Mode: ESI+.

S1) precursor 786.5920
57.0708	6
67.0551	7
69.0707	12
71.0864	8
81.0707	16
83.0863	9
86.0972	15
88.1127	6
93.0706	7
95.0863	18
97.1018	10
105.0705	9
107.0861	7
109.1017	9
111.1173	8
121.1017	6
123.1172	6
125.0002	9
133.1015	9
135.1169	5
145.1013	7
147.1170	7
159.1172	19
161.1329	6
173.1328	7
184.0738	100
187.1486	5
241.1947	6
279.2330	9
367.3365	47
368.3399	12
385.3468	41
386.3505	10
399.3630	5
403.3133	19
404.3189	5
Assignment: Low-mass fragments fit 111.1173 C8H15+, 109.1017 C8H13+, 107.0861 C8H11+, 105.0705 C8H9+, 97.1018 C7H13+, 95.0863 C7H11+, 93.0706 C7H9+, 88.1127 C5H14N+, 86.0972 C5H12N+, 83.0863 C6H11+, 81.0707 C6H9+, 71.0864 C5H11+, 69.0707 C5H9+, 67.0551 C5H7+, 57.0708 C4H9+. Formula: undetermined. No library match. RT 15.1 min.

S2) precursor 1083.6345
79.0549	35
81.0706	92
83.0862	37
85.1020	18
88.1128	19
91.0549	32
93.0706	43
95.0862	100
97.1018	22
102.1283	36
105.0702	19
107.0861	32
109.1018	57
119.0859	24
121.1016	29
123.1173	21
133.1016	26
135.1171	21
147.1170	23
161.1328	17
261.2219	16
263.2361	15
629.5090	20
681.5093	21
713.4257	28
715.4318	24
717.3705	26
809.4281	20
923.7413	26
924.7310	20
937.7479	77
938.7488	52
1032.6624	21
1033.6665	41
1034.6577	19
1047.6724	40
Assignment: Low-mass fragments fit 109.1018 C8H13+, 107.0861 C8H11+, 102.1283 C6H16N+, 97.1018 C7H13+, 95.0862 C7H11+, 93.0706 C7H9+, 91.0549 C7H7+, 88.1128 C5H14N+, 85.1020 C6H13+, 83.0862 C6H11+, 81.0706 C6H9+, 79.0549 C6H7+. Often a marker: 91.0549 (benzyl or tropylium); isomers are possible. Formula: undetermined. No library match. RT 15.0 min.

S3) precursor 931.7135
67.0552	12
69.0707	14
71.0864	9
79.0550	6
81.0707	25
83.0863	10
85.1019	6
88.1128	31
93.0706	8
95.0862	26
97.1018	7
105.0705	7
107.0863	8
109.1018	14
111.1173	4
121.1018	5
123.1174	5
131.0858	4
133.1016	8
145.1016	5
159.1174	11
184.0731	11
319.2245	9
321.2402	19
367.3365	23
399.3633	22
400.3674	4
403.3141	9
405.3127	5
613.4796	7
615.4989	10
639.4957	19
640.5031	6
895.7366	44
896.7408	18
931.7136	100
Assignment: Mass differences fit HCl to 895.7366. Low-mass fragments fit 121.1018 C9H13+, 111.1173 C8H15+, 109.1018 C8H13+, 107.0863 C8H11+, 105.0705 C8H9+, 97.1018 C7H13+, 95.0862 C7H11+, 93.0706 C7H9+, 88.1128 C5H14N+, 85.1019 C6H13+, 83.0863 C6H11+, 81.0707 C6H9+, 79.0550 C6H7+, 71.0864 C5H11+, 69.0707 C5H9+, 67.0552 C5H7+. Formula: undetermined. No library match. RT 15.1 min.

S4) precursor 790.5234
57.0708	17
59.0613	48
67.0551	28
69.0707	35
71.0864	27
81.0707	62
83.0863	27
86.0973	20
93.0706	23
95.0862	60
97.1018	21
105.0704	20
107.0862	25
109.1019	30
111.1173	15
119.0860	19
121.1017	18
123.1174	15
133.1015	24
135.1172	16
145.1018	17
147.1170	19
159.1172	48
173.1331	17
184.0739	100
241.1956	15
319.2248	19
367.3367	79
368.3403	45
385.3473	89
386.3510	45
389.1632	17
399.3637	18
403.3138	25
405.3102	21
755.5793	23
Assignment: Low-mass fragments fit 123.1174 C9H15+, 111.1173 C8H15+, 109.1019 C8H13+, 107.0862 C8H11+, 105.0704 C8H9+, 97.1018 C7H13+, 95.0862 C7H11+, 93.0706 C7H9+, 86.0973 C5H12N+, 83.0863 C6H11+, 81.0707 C6H9+, 71.0864 C5H11+, 69.0707 C5H9+, 67.0551 C5H7+, 59.0613 C2H7N2+, 57.0708 C4H9+. Formula: undetermined. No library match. RT 15.1 min.

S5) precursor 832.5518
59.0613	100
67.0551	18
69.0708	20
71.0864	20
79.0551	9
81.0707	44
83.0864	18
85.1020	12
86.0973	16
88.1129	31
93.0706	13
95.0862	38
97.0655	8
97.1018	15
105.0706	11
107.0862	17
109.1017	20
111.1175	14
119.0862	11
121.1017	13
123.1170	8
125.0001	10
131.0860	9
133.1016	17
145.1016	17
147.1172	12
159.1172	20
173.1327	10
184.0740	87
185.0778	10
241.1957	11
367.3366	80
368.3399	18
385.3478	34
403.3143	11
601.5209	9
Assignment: Low-mass fragments fit 119.0862 C9H11+, 111.1175 C8H15+, 107.0862 C8H11+, 105.0706 C8H9+, 97.1018 C7H13+, 95.0862 C7H11+, 93.0706 C7H9+, 88.1129 C5H14N+, 86.0973 C5H12N+, 85.1020 C6H13+, 83.0864 C6H11+, 81.0707 C6H9+, 79.0551 C6H7+, 71.0864 C5H11+, 69.0708 C5H9+, 67.0551 C5H7+, 59.0613 C2H7N2+. Formula: undetermined. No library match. RT 15.0 min.

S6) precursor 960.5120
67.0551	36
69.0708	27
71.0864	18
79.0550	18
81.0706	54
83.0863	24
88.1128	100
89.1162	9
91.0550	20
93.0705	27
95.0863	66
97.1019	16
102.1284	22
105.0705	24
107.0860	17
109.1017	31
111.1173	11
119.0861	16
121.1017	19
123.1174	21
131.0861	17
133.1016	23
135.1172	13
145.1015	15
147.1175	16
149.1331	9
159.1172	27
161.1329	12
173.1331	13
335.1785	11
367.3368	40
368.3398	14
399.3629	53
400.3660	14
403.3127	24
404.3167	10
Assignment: Low-mass fragments fit 123.1174 C9H15+, 111.1173 C8H15+, 109.1017 C8H13+, 107.0860 C8H11+, 105.0705 C8H9+, 102.1284 C6H16N+, 97.1019 C7H13+, 95.0863 C7H11+, 93.0705 C7H9+, 91.0550 C7H7+, 88.1128 C5H14N+, 83.0863 C6H11+, 81.0706 C6H9+, 79.0550 C6H7+, 71.0864 C5H11+, 69.0708 C5H9+, 67.0551 C5H7+. Often a marker: 91.0550 (benzyl or tropylium); isomers are possible. Formula: undetermined. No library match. RT 15.0 min.

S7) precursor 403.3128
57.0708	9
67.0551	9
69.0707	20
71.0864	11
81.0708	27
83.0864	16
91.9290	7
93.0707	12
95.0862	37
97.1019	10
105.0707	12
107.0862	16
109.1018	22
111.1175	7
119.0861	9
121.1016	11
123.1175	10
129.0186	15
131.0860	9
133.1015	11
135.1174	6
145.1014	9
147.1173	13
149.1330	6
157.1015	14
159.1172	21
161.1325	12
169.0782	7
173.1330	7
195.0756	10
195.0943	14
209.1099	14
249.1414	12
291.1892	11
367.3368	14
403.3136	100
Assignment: Mass differences fit HCl to 367.3368. Low-mass fragments fit 123.1175 C9H15+, 111.1175 C8H15+, 109.1018 C8H13+, 107.0862 C8H11+, 105.0707 C8H9+, 97.1019 C7H13+, 95.0862 C7H11+, 93.0707 C7H9+, 83.0864 C6H11+, 81.0708 C6H9+, 71.0864 C5H11+, 69.0707 C5H9+, 67.0551 C5H7+, 57.0708 C4H9+. Tentative formulas, best first: C28H39N2+ (score 0.12, explains 90%). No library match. RT 15.0 min.

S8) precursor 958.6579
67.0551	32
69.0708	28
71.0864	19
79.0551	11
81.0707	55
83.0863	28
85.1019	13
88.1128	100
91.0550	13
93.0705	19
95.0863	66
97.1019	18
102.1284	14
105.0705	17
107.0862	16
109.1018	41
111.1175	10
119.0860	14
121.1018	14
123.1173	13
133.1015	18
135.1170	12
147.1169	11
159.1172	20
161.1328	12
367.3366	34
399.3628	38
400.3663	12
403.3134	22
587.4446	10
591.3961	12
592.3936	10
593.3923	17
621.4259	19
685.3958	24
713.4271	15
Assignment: Low-mass fragments fit 121.1018 C9H13+, 111.1175 C8H15+, 109.1018 C8H13+, 107.0862 C8H11+, 105.0705 C8H9+, 102.1284 C6H16N+, 97.1019 C7H13+, 95.0863 C7H11+, 93.0705 C7H9+, 91.0550 C7H7+, 88.1128 C5H14N+, 85.1019 C6H13+, 83.0863 C6H11+, 81.0707 C6H9+, 79.0551 C6H7+, 71.0864 C5H11+, 69.0708 C5H9+, 67.0551 C5H7+. Formula: undetermined. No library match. RT 15.1 min.

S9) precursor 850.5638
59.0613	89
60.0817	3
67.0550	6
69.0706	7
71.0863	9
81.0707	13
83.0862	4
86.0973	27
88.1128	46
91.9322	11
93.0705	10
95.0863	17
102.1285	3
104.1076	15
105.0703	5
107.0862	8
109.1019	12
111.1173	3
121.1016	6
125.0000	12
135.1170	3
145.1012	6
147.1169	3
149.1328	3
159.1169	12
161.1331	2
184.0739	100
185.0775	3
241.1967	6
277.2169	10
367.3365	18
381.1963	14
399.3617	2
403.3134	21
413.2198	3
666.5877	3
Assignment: Low-mass fragments fit 109.1019 C8H13+, 107.0862 C8H11+, 105.0703 C8H9+, 104.1076 C5H14NO+, 95.0863 C7H11+, 93.0705 C7H9+, 88.1128 C5H14N+, 86.0973 C5H12N+, 81.0707 C6H9+, 71.0863 C5H11+, 69.0706 C5H9+, 67.0550 C5H7+, 59.0613 C2H7N2+. Often a marker: 104.1076 (choline); isomers are possible. Formula: undetermined. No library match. RT 15.0 min.

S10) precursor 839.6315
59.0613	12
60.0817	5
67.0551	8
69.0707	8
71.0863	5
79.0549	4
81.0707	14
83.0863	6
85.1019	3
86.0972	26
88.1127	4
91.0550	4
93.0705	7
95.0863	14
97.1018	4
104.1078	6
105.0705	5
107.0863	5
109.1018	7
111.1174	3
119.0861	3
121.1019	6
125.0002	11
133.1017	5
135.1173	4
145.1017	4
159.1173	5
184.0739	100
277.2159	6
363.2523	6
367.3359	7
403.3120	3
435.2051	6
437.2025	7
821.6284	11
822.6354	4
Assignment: Mass differences fit H2O to 821.6284. Low-mass fragments fit 121.1019 C9H13+, 109.1018 C8H13+, 107.0863 C8H11+, 105.0705 C8H9+, 104.1078 C5H14NO+, 95.0863 C7H11+, 93.0705 C7H9+, 86.0972 C5H12N+, 83.0863 C6H11+, 81.0707 C6H9+, 71.0863 C5H11+, 69.0707 C5H9+, 67.0551 C5H7+, 59.0613 C2H7N2+. Formula: undetermined. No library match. RT 15.0 min.

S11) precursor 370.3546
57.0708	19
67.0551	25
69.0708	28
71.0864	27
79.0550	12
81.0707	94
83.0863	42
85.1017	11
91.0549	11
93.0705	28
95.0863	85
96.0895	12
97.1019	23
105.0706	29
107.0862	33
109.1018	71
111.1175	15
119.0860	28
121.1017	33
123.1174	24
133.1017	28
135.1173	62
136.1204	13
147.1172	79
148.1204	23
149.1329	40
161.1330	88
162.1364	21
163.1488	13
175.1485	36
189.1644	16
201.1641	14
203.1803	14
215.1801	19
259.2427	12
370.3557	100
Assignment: Composition C27H45+; not identified further. Class: Steroids and steroid derivatives. What was isolated is the M+1 isotope of that ion. RT 15.0 min.

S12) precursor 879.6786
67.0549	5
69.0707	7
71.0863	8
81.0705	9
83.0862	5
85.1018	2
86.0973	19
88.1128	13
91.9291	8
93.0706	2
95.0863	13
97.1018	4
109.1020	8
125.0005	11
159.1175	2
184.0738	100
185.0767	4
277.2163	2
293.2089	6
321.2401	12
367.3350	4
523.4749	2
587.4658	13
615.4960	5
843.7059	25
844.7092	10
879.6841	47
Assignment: A weak lead: SM 44:2;O2, C49H97N2O6P, [M+K]+. Another ion of the same compound would help confirm this. RT 15.0 min.
Assigned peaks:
- 67.0549: C5H7+
- 69.0707: C5H9+
- 71.0863: C5H11+
- 81.0705: C6H9+
- 83.0862: C6H11+
- 86.0973: C5H12N+
- 88.1128: C5H14N+
- 95.0863: C7H11+
- 109.1020: C8H13+
- 587.4658: C31H69KN2O3P+
- 615.4960: C34H73KO4P+
- 879.6841: C49H97KN2O6P+ precursor

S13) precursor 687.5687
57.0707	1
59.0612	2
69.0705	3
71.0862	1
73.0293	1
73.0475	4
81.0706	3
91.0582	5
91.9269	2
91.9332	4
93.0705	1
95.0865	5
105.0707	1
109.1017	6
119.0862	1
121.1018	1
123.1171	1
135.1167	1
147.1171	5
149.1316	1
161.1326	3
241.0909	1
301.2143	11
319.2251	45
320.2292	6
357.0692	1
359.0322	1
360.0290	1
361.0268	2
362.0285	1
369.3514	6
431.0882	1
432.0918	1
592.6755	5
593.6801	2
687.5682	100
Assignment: C45H76NaO3+; most likely C45H76O3 as [M+Na]+. No structure assigned. Class: Steroids and steroid derivatives. RT 15.1 min.
Assigned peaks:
- 69.0705: C5H9+
- 81.0706: C6H9+
- 95.0865: C7H11+
- 109.1017: C8H13+
- 147.1171: C11H15+
- 161.1326: C12H17+
- 301.2143: C18H30NaO2+
- 319.2251: C18H32NaO3+
- 687.5682: C45H76NaO3+ precursor

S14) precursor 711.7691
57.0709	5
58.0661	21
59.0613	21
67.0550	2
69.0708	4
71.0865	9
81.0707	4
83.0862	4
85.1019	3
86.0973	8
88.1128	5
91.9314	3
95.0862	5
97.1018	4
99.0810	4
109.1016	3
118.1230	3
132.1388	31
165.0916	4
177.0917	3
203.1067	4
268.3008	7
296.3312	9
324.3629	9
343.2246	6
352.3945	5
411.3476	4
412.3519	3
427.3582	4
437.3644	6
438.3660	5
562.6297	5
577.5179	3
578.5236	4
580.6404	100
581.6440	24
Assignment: Low-mass fragments fit 132.1388 C7H18NO+, 95.0862 C7H11+, 86.0973 C5H12N+, 71.0865 C5H11+, 59.0613 C2H7N2+, 58.0661 C3H8N+, 57.0709 C4H9+. Formula: undetermined. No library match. RT 15.1 min.

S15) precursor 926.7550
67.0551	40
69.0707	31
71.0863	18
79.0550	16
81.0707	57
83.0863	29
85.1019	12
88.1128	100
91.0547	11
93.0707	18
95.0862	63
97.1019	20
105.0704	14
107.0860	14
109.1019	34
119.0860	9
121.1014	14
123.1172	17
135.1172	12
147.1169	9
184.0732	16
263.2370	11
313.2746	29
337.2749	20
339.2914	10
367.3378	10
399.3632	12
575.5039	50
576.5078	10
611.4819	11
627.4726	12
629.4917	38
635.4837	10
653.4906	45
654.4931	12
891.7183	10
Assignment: Ion formula probably C61H100NO5+. Another ion of the same compound would help confirm this. RT 15.0 min.
Assigned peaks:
- 67.0551: C5H7+
- 69.0707: C5H9+
- 71.0863: C5H11+
- 79.0550: C6H7+
- 81.0707: C6H9+
- 83.0863: C6H11+
- 85.1019: C6H13+
- 88.1128: C5H14N+
- 91.0547: C7H7+
- 93.0707: C7H9+
- 95.0862: C7H11+
- 97.1019: C7H13+
- 105.0704: C8H9+
- 107.0860: C8H11+
- 109.1019: C8H13+
- 119.0860: C9H11+
- 121.1014: C9H13+
- 123.1172: C9H15+
- 135.1172: C10H15+
- 147.1169: C11H15+
- 263.2370: C18H31O+
- 313.2746: C19H37O3+
- 337.2749: C21H37O3+
- 339.2914: C21H39O3+
- 367.3378: C27H43+
- 399.3632: C28H47O+
- 575.5039: C37H67O4+
- 611.4819: C43H63O2+
- 629.4917: C43H65O3+

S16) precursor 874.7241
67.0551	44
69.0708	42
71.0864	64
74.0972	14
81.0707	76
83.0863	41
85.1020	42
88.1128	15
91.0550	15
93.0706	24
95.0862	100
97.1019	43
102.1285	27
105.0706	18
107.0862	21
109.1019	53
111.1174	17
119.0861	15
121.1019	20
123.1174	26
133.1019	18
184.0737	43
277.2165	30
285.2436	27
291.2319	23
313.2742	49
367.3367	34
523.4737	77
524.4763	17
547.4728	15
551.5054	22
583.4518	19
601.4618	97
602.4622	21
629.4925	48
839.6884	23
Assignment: Mass differences fit H2O + NH3 to 839.6884. Low-mass fragments fit 133.1019 C10H13+, 121.1019 C9H13+, 119.0861 C9H11+, 111.1174 C8H15+, 109.1019 C8H13+, 107.0862 C8H11+, 105.0706 C8H9+, 102.1285 C6H16N+, 97.1019 C7H13+, 95.0862 C7H11+, 93.0706 C7H9+, 91.0550 C7H7+, 88.1128 C5H14N+, 85.1020 C6H13+, 83.0863 C6H11+, 81.0707 C6H9+, 74.0972 C4H12N+, 71.0864 C5H11+, 69.0708 C5H9+, 67.0551 C5H7+. Formula: undetermined. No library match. RT 15.0 min.

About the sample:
Organism: Homo sapiens
Mass spectrometer: Q-Exactive
Preparation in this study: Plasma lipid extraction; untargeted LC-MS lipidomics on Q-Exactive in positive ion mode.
Clinical group: normal control
Method: positive mode LC-MS, Q-Exactive
Material: plasma
Data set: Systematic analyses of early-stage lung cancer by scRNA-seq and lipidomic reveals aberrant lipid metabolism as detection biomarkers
